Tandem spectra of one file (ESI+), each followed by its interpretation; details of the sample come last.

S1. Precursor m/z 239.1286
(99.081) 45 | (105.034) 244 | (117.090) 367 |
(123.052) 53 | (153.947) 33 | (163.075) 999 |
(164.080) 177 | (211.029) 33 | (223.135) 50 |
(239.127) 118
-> Ranked ion formulas (unconfirmed): C13H19O4+ (score 0.16, explains 49%). Retention 4.3 min.

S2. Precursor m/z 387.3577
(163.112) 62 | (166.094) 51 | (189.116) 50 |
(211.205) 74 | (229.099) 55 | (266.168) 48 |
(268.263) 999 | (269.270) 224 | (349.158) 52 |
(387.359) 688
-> Ranked ion formulas (unconfirmed): C22H47N2O3+ (score 0.44, explains 52%). Fragments with one fitting formula: 163.112 C11H15O+. Retention 5.2 min.

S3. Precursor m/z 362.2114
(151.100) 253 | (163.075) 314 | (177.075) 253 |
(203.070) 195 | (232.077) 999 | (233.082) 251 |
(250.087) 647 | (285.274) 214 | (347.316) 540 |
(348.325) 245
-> Composition C24H28NO2+; not identified further. Some main peaks are unassigned, so the spectrum may be mixed. Retention 7.5 min.

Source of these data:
Organism or sample type: Homo sapiens
Acquired on: maXis
Preparation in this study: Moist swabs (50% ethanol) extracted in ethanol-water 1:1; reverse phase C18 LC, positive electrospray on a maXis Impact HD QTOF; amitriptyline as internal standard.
Extract: ethanol-water (1:1)
Method: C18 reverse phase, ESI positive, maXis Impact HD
Material: swab of wallet back
Title: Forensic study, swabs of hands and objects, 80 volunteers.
